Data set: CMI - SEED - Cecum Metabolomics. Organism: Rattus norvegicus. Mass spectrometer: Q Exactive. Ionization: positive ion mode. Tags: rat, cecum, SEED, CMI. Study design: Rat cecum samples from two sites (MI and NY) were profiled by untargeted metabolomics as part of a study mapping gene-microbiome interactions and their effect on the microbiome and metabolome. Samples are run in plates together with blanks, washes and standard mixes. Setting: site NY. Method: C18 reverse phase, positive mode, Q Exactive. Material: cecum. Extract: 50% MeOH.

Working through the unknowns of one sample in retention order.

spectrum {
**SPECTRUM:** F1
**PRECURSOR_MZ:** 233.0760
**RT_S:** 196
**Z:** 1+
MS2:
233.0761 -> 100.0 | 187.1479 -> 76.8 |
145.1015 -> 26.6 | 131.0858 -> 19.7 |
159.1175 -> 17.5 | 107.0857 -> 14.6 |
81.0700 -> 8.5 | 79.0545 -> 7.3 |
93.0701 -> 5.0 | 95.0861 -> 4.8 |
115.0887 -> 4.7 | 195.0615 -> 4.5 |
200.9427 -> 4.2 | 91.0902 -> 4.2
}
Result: Low-mass fragments fit 145.1015 C11H13+, 131.0858 C10H11+, 107.0857 C8H11+, 93.0701 C7H9+, 81.0700 C6H9+, 79.0545 C6H7+. No confident formula. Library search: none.

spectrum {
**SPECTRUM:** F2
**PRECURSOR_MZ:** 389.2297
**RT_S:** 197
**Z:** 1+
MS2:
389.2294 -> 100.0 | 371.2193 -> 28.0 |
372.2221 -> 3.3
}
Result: Ion C21H34NaO5+, likely [M+Na]+ of C21H34O5; structure open.
Annotated peaks: 389.2294 C21H34NaO5+ (precursor); 371.2193 C21H32NaO4+
Candidates for C21H34O5 [M+Na]+, with the chance of each: Arbaprostil, CCCCCC(C)(O)C=CC1C(O)CC(=O)C1CC=CCCCC(=O)O: 0.44; 15(R)-15-methyl Prostaglandin D2, CCCCCC(C)(O)C=CC1C(=O)CC(O)C1CC=CCCCC(=O)O: 0.08; CCCCC(C)C(O)C=CC1C(O)CC(=O)C1CC=CCCCC(=O)O: 0.06; CCCCCC(O)C=C(C)C1C(O)CC(=O)C1CC=CCCCC(=O)O: 0.03; not listed: 0.39

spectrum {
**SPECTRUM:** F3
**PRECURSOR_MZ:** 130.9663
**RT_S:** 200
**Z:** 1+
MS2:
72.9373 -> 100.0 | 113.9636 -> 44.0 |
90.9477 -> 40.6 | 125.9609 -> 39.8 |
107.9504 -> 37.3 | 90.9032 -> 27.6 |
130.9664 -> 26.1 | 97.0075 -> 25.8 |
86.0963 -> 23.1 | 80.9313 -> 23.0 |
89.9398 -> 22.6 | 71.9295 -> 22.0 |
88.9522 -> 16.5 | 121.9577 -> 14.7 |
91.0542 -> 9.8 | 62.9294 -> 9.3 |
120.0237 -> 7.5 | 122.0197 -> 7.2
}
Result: Reads as inorganic or metal-containing ion.

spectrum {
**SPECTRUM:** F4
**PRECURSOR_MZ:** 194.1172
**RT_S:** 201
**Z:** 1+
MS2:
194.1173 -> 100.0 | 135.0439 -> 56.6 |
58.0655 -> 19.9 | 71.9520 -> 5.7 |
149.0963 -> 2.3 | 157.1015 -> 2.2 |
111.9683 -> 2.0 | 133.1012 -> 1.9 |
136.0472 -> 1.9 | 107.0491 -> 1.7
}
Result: Tentatively (4-carboxyphenyl)methyl-trimethylazanium, C[N+](C)(C)Cc1ccc(C(=O)O)cc1 (C11H16NO2, [M]+).
Annotated peaks: 194.1173 C11H16NO2+ (precursor); 149.0963 C10H13O+; 135.0439 C8H7O2+; 58.0655 C3H8N+
Candidates for C11H16NO2 [M]+, with the chance of each: (4-carboxyphenyl)methyl-trimethylazanium, C[N+](C)(C)Cc1ccc(C(=O)O)cc1: 0.57; (3-carboxyphenyl)methyl-trimethylazanium, C[N+](C)(C)Cc1cccc(C(=O)O)c1: 0.06; not listed: 0.37

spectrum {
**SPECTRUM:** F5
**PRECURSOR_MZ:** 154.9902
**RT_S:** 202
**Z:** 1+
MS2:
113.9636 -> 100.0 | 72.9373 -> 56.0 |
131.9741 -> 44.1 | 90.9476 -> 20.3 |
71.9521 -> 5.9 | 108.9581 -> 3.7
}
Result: Reads as inorganic or metal-containing ion.

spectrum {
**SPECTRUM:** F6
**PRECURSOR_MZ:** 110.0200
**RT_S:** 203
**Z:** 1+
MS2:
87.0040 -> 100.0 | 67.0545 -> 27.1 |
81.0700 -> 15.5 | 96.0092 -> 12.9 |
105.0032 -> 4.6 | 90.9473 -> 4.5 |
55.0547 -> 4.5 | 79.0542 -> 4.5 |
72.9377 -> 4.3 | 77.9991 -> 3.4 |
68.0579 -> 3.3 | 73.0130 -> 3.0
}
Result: Likely magnesium adduct ion: MgC2H4N3O+. A better scan would help confirm this.

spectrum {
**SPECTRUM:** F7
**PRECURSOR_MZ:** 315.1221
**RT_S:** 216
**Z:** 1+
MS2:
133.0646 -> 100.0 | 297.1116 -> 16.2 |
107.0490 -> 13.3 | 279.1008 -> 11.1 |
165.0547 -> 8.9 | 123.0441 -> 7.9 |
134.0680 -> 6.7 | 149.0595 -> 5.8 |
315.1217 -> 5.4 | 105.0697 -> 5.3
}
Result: Tentatively 6-Hydroxyenterolactone, O=C1OCC(Cc2cccc(O)c2)C1Cc1cc(O)ccc1O or a related isomer (C18H18O5, [M+H]+).
Annotated peaks: 315.1217 C18H19O5+ (precursor); 297.1116 C18H17O4+; 279.1008 C18H15O3+; 165.0547 C9H9O3+; 149.0595 C9H9O2+; 133.0646 C9H9O+; 123.0441 C7H7O2+; 107.0490 C7H7O+; 105.0697 C8H9+
Candidates for C18H18O5 [M+H]+, with the chance of each: 5-Hydroxyenterolactone, O=C1OCC(Cc2cccc(O)c2)C1Cc1cc(O)cc(O)c1: 0.26; 4'-Hydroxyenterolactone, O=C1OCC(Cc2ccc(O)c(O)c2)C1Cc1cccc(O)c1: 0.10; 4-Hydroxyenterolactone, O=C1OCC(Cc2cccc(O)c2)C1Cc1ccc(O)c(O)c1: 0.08; 6'-Hydroxyenterolactone, O=C1OCC(Cc2cc(O)ccc2O)C1Cc1cccc(O)c1: 0.04; 6-Hydroxyenterolactone, O=C1OCC(Cc2cccc(O)c2)C1Cc1cc(O)ccc1O: 0.04; not listed: 0.48

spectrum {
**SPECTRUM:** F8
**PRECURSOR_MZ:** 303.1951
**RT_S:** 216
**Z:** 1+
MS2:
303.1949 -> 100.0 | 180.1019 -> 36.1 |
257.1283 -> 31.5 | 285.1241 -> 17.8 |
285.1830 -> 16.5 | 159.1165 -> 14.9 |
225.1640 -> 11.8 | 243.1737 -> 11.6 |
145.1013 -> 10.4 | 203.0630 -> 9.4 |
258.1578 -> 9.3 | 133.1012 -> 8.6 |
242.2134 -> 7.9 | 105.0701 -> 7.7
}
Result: Tentative composition C19H27O3+. This ion alone may not settle the call.

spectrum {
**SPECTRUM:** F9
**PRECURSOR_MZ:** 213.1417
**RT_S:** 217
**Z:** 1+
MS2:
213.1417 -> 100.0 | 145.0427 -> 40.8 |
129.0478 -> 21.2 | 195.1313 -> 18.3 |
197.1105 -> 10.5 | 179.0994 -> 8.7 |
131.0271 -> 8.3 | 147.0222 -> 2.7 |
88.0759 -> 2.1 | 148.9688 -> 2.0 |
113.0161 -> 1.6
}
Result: Mass differences fit H2O to 195.1313. No confident formula. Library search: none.

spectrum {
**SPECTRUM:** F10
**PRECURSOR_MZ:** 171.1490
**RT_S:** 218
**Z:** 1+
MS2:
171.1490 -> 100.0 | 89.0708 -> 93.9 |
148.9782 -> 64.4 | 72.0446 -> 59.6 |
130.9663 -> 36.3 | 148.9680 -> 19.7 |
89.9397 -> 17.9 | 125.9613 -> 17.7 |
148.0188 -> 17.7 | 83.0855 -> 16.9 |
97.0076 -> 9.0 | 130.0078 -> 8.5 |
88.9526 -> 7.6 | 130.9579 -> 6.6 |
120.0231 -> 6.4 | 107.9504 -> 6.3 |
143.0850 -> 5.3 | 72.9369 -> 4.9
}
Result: Tentatively 3-Cyclohexyl-1,1-dimethylurea, CN(C)C(=O)NC1CCCCC1 (C9H18N2O, [M+H]+).

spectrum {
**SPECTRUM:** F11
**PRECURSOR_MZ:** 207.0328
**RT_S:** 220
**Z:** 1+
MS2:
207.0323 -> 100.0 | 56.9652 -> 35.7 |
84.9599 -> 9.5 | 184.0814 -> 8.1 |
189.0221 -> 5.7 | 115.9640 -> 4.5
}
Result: Reads as inorganic or metal-containing ion.

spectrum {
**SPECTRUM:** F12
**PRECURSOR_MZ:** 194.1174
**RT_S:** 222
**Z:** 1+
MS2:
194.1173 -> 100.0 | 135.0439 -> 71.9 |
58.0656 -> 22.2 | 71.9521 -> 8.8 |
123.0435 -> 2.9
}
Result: Ion C11H16NO2+, likely [M]+ of C11H16NO2; structure open. A better scan would help confirm this.
Annotated peaks: 194.1173 C11H16NO2+ (precursor); 135.0439 C8H7O2+; 123.0435 C7H7O2+; 58.0656 C3H8N+
Candidates for C11H16NO2 [M]+, with the chance of each: (4-carboxyphenyl)methyl-trimethylazanium, C[N+](C)(C)Cc1ccc(C(=O)O)cc1: 0.43; (3-carboxyphenyl)methyl-trimethylazanium, C[N+](C)(C)Cc1cccc(C(=O)O)c1: 0.03; not listed: 0.54

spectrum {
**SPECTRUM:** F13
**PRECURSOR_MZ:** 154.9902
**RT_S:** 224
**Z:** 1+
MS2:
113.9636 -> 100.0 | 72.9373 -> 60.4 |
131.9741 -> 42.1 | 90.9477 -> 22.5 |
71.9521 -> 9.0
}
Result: Reads as inorganic or metal-containing ion.

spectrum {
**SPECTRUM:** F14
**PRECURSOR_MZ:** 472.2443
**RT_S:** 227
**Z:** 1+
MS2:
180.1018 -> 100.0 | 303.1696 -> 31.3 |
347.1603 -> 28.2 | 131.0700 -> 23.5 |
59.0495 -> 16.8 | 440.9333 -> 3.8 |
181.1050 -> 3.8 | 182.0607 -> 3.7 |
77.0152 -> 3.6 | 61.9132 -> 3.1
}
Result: Low-mass fragments fit 131.0700 C6H11O3+, 59.0495 C3H7O+. Ranked ion formulas (unconfirmed): C25H34N3O6+ 0.35. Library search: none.

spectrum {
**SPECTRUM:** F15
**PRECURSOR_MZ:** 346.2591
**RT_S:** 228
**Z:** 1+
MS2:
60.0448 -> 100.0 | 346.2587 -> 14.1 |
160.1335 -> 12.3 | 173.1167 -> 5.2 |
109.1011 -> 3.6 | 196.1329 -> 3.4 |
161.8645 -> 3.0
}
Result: Tentative composition C18H36NO5+. A better scan would help confirm this.
Annotated peaks: 346.2587 C18H36NO5+ (precursor); 173.1167 C9H17O3+; 160.1335 C8H18NO2+; 60.0448 C2H6NO+

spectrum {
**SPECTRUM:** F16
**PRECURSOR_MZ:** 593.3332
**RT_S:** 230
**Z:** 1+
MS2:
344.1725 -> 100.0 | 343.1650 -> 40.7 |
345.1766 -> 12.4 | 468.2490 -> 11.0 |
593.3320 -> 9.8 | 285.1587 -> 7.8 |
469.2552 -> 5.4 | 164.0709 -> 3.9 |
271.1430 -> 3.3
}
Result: Ion C33H45N4O6+, likely [M+H]+ of C33H44N4O6; structure open.
Annotated peaks: 593.3320 C33H45N4O6+ (precursor); 468.2490 C26H34N3O5+; 344.1725 C19H24N2O4+•; 343.1650 C19H23N2O4+; 285.1587 C17H21N2O2+
Candidates for C33H44N4O6 [M+H]+, with the chance of each: CCC1=C(C)C(Cc2[nH]c(C=C3N=C(CC4NC(=O)C(C)C4CC)C(C)=C3CCC(=O)O)c(CCC(=O)O)c2C)NC1=O (in silico): 0.16; not listed: 0.84

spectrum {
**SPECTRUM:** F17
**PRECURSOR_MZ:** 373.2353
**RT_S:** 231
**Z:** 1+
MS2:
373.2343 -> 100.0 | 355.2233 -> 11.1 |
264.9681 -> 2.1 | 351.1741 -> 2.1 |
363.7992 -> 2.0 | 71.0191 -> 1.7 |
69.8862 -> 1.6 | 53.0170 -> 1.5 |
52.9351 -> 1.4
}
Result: Tentative composition C21H34NaO4+. A better scan would help confirm this.

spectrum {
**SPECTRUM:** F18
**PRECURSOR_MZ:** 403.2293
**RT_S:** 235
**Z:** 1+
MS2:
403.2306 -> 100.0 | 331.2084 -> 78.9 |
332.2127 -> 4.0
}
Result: Tentative composition C18H36NaO8+.
Annotated peaks: 403.2306 C18H36NaO8+ (precursor); 331.2084 C15H32NaO6+

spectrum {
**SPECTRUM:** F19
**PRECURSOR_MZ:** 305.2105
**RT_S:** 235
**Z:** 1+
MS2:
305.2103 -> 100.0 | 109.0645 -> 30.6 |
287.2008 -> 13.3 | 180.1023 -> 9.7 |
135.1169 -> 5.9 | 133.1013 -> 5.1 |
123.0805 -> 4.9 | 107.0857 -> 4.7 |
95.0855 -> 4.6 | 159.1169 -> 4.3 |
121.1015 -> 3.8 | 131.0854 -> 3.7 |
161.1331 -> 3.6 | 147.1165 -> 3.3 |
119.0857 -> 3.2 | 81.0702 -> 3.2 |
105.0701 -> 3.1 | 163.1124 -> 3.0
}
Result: Ion C19H29O3+, likely [M+H]+ of C19H28O3; structure open.
Annotated peaks: 305.2103 C19H29O3+ (precursor); 287.2008 C19H27O2+; 163.1124 C11H15O+; 161.1331 C12H17+; 159.1169 C12H15+; 147.1165 C11H15+; 135.1169 C10H15+; 133.1013 C10H13+; 131.0854 C10H11+; 123.0805 C8H11O+; 121.1015 C9H13+; 119.0857 C9H11+; 109.0645 C7H9O+; 107.0857 C8H11+; 105.0701 C8H9+; 95.0855 C7H11+; 81.0702 C6H9+
Candidates for C19H28O3 [M+H]+, with the chance of each: CC12CCC(=O)C=C1CCC1C2CCC2(C)C1CCC2(O)O: 0.07; CC1=CC(=O)CC2C1(C)CCC1CC(CC(=O)O)CCC12C: 0.05; CC12CCC3C(CCC4=CC(=O)CCC43C)C1C(O)(O)CC2: 0.03; not listed: 0.85

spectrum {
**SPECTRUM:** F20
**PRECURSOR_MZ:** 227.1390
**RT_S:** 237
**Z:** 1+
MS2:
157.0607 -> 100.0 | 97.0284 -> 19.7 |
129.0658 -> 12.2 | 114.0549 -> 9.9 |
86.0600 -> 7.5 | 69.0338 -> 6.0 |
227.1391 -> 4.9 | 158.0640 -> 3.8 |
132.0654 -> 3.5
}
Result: Tentatively pentobarbital, CCCC(C)C1(CC)C(=O)NC(=O)NC1=O (C11H18N2O3, [M+H]+). Class: Azolidines.
Annotated peaks: 227.1391 C11H19N2O3+ (precursor); 157.0607 C6H9N2O3+; 129.0658 C5H9N2O2+; 114.0549 C5H8NO2+; 97.0284 C5H5O2+; 86.0600 C4H8NO+; 69.0338 C4H5O+
Candidates for C11H18N2O3 [M+H]+, with the chance of each: pentobarbital, CCCC(C)C1(CC)C(=O)NC(=O)NC1=O: 0.56; 5-ethyl-5-pentan-3-yl-1,3-diazinane-2,4,6-trione, CCC(CC)C1(CC)C(=O)NC(=O)NC1=O: 0.06; Amobarbital, CCC1(CCC(C)C)C(=O)N=C(O)NC1=O: 0.06; 5-ethyl-1-pentan-2-yl-1,3-diazinane-2,4,6-trione, CCCC(C)N1C(=O)NC(=O)C(CC)C1=O: 0.05; not listed: 0.27

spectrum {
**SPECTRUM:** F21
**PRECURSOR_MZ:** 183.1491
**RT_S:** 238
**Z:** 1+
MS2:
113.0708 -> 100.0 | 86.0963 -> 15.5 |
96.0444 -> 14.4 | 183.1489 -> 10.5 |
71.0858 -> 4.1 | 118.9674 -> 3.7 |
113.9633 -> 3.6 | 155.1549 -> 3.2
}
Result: Ion C10H19N2O+, likely [M+H]+ of C10H18N2O; structure open.
Annotated peaks: 183.1489 C10H19N2O+ (precursor); 113.0708 C5H9N2O+; 96.0444 C5H6NO+; 86.0963 C5H12N+; 71.0858 C5H11+

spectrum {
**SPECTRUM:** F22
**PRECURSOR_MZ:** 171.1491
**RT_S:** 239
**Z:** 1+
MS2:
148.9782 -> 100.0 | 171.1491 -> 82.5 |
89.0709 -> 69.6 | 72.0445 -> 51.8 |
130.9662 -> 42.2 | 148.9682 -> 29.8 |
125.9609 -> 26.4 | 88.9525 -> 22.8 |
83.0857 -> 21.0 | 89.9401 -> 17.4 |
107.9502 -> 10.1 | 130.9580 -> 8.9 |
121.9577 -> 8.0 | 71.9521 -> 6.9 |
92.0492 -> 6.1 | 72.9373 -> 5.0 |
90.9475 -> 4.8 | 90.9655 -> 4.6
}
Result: Tentative composition C9H19N2O+. Much of the strong signal is not assigned to this ion.

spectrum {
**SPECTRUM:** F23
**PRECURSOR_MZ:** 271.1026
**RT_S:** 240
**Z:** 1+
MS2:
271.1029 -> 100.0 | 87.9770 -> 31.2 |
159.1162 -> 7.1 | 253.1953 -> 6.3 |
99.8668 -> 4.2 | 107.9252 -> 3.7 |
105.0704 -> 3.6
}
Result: No confident formula. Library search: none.

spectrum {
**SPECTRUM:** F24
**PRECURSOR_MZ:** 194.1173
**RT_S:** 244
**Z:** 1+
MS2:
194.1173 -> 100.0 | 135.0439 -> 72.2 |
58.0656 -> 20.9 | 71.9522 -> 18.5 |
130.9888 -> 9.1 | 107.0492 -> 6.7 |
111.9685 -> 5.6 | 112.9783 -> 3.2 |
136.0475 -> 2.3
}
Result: Ion C11H16NO2+, likely [M]+ of C11H16NO2; structure open.
Annotated peaks: 194.1173 C11H16NO2+ (precursor); 135.0439 C8H7O2+; 107.0492 C7H7O+; 58.0656 C3H8N+
Candidates for C11H16NO2 [M]+, with the chance of each: (4-carboxyphenyl)methyl-trimethylazanium, C[N+](C)(C)Cc1ccc(C(=O)O)cc1: 0.48; (3-carboxyphenyl)methyl-trimethylazanium, C[N+](C)(C)Cc1cccc(C(=O)O)c1: 0.03; not listed: 0.49

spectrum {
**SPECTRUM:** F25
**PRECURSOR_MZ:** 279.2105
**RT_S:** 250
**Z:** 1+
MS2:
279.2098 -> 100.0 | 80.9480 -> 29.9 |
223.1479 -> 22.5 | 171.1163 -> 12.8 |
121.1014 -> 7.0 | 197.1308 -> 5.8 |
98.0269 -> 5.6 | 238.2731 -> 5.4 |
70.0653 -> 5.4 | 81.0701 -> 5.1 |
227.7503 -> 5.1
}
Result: Mass differences fit C4H8 to 223.1479. Low-mass fragments fit 171.1163 C13H15+, 121.1014 C9H13+, 81.0701 C6H9+, 70.0653 C4H8N+. No confident formula. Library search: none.
